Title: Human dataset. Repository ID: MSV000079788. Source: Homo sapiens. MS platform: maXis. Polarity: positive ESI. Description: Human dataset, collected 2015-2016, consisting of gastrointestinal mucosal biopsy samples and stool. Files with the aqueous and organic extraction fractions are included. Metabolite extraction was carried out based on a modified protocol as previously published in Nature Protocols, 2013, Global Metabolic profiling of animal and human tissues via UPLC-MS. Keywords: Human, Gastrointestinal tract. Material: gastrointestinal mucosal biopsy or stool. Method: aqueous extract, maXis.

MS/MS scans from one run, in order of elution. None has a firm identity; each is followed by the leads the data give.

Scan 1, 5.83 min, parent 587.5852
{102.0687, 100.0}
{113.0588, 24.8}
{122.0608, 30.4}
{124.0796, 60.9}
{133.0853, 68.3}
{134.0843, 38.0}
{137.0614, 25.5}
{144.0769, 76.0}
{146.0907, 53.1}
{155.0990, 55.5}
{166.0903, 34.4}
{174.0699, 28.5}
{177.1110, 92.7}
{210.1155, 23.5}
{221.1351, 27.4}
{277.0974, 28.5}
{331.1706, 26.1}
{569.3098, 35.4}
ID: Fragments with one fitting formula: 146.0907 C5H12N3O2+, 122.0608 C7H8NO+.

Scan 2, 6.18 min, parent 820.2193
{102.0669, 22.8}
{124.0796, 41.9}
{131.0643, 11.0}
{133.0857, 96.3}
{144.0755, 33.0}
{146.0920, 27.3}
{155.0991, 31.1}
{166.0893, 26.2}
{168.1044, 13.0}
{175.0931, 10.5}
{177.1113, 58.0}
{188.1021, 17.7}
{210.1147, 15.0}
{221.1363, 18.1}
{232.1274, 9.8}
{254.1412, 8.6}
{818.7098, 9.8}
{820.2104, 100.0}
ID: Fragments with one fitting formula: 144.0755 C5H10N3O2+.

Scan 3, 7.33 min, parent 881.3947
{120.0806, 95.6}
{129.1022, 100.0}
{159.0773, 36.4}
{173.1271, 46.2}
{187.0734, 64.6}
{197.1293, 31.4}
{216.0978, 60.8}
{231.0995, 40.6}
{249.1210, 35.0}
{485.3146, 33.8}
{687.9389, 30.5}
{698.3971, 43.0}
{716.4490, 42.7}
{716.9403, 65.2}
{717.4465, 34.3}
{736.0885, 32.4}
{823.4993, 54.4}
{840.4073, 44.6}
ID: Fragments with one fitting formula: 120.0806 C8H10N+.

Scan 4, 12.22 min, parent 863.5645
{107.0844, 12.5} = C8H11+
{109.1039, 13.1}
{124.0745, 12.5}
{126.0576, 13.1}
{147.1225, 12.5}
{207.9976, 26.0}
{283.0228, 15.1}
{337.2757, 15.1} = C21H37O3+
{439.3298, 14.5} = C26H48O3P+
{540.1021, 14.1}
{601.5321, 18.4}
{603.5343, 100.0} = C39H71O4+
{604.5355, 49.7}
{605.5325, 22.1}
{605.5399, 26.8}
{606.5533, 19.0}
{607.5716, 13.5}
{803.5509, 17.6}
ID: Likely the lipid PI 36:2 (C45H83O13P, [M+H]+). Confidence 0.75.
